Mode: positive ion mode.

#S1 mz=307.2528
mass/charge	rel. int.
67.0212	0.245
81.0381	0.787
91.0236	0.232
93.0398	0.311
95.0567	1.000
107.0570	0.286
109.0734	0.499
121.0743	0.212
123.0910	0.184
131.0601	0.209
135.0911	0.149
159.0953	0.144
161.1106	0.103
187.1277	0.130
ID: No confident match or formula. tR 4.2 min.

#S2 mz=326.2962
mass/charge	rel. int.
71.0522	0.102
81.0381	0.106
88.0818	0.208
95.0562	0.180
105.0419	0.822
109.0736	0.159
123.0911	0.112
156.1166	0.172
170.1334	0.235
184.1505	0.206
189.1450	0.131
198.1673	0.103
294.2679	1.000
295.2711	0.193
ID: Low-mass fragments fit 123.0911 C7H11N2+. tR 3.7 min.

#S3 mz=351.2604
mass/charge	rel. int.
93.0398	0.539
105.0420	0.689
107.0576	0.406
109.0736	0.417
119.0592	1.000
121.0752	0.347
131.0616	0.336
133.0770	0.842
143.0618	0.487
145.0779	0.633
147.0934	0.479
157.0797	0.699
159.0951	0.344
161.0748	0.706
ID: Unknown. tR 6.0 min.

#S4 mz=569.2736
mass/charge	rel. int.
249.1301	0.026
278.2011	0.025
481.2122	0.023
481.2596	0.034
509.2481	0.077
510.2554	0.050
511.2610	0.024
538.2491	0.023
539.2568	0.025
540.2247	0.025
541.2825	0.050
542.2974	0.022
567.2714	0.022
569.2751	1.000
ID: Best ion formula, uncertain: C30H42NaO9+. tR 1.3 min.

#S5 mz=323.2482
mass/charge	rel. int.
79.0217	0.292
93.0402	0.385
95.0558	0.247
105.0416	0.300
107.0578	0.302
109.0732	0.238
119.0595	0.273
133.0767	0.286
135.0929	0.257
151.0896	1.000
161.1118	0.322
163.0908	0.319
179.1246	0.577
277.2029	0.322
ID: Not annotated. tR 4.5 min.

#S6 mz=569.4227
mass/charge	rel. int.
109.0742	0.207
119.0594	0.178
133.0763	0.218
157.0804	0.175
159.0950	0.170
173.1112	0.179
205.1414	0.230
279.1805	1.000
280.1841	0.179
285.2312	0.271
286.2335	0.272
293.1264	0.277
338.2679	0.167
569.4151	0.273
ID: Low-mass fragments fit 133.0763 C8H9N2+. tR 6.9 min.

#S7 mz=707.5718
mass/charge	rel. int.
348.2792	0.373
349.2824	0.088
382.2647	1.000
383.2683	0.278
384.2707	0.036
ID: Tentative formulas, best first: C38H80N2O7P+ (score 0.17, explains 93%). tR 3.7 min.

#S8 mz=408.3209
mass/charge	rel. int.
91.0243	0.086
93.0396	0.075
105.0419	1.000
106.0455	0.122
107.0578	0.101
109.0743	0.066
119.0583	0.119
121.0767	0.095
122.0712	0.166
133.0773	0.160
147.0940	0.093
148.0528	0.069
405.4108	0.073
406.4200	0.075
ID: Low-mass fragments fit 122.0712 C6H8N3+. tR 5.2 min.

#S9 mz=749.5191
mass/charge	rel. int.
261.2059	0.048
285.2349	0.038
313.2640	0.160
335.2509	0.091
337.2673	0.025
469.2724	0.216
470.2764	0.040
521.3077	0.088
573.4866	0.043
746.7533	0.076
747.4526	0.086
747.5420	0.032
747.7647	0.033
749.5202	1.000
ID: Precursor loses C6H8O6 to 573.4866. tR 7.0 min.

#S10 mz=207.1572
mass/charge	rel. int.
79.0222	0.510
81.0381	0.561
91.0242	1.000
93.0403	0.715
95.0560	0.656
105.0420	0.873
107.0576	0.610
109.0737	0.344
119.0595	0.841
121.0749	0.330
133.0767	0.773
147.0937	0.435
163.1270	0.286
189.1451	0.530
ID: Precursor loses H2O to 189.1451. tR 2.4 min.

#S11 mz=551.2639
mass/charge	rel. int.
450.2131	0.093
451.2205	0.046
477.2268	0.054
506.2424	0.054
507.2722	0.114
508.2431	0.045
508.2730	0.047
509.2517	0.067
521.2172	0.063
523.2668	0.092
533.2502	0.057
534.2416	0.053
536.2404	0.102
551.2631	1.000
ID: Tentative formulas, best first: C31H34F3N4O2+ (score 0.10, explains 91%). Precursor loses CO to 523.2668, C2H2O to 509.2517, CO2 to 507.2722, CH3NO to 506.2424. tR 3.1 min.

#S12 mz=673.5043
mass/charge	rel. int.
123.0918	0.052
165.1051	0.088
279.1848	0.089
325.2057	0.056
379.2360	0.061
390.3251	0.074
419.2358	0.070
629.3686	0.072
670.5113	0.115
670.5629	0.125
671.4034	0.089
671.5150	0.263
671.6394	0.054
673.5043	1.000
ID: Best ion formula, uncertain: C41H69O7+. This spectrum alone may not be enough to confirm it. tR 7.4 min.

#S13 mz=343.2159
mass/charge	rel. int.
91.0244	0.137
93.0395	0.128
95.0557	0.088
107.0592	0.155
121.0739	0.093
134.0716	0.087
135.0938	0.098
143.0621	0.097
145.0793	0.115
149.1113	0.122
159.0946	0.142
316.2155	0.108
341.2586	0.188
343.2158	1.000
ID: Low-mass fragments fit 134.0716 C7H8N3+. tR 3.4 min.

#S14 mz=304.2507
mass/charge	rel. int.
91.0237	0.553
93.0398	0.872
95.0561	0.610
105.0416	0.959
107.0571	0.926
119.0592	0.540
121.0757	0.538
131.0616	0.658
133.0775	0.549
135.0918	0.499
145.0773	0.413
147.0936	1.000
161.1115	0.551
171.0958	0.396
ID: Low-mass fragments fit 135.0918 C8H11N2+, 121.0757 C7H9N2+. tR 4.5 min.

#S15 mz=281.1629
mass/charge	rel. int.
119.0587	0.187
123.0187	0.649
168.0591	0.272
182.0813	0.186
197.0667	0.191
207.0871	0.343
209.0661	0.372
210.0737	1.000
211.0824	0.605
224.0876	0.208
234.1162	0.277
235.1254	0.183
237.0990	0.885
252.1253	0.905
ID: No confident match or formula. tR 0.8 min.

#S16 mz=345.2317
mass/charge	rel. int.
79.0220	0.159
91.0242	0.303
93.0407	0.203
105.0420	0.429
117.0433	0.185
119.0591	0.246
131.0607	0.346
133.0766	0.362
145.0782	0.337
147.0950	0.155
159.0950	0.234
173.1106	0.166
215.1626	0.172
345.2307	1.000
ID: Low-mass fragments fit 133.0766 C8H9N2+, 131.0607 C8H7N2+. tR 4.5 min.

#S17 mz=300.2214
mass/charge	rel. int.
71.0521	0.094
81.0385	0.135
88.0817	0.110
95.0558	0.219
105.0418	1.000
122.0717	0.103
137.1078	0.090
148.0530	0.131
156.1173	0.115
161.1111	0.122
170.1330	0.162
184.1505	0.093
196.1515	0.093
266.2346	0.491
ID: Low-mass fragments fit 137.1078 C8H13N2+. tR 2.6 min.

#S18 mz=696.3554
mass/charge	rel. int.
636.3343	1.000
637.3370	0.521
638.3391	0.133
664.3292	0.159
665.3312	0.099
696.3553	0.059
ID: Precursor loses CH4O to 664.3292, C2H4O2 to 636.3343. tR 5.4 min.

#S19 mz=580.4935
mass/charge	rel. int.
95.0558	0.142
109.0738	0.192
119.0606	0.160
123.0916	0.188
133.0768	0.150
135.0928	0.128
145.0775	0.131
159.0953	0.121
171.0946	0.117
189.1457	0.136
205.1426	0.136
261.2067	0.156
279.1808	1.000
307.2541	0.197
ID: Low-mass fragments fit 123.0916 C7H11N2+, 119.0606 C7H7N2+. tR 7.3 min.

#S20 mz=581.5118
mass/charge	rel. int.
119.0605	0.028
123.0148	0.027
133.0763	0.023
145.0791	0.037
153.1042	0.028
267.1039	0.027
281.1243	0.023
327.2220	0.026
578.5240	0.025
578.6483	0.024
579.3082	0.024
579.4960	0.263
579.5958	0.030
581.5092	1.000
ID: Low-mass fragments fit 133.0763 C8H9N2+, 119.0605 C7H7N2+. tR 8.6 min.

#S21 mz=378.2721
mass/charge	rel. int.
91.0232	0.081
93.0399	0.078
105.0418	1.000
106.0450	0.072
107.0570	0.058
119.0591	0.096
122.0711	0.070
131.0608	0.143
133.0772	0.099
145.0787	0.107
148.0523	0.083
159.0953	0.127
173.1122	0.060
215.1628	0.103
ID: Low-mass fragments fit 131.0608 C8H7N2+, 122.0711 C6H8N3+. tR 4.3 min.

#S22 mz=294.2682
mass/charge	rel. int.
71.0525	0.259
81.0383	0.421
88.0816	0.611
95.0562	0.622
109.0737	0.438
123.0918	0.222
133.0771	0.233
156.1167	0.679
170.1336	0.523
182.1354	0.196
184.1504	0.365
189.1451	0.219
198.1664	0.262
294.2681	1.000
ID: Not annotated. tR 3.7 min.

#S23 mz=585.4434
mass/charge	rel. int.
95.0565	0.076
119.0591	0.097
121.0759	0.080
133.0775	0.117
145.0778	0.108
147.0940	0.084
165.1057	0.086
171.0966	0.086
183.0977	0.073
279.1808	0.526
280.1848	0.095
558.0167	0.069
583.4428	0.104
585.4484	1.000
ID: Low-mass fragments fit 121.0759 C7H9N2+. tR 7.2 min.

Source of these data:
Species: Lyngbya sp.
Instrument: impact HD
Extract: dichloromethane-methanol (2:1)
Material: cyanobacterial biomass
Setting: Palmyra Atoll
Latitude and longitude as deposited: 5.89 N, 162.10 W
Title: Moorena bouillonii extracts
Keywords: Cyanobacterium, Moorena bouillonii
Repository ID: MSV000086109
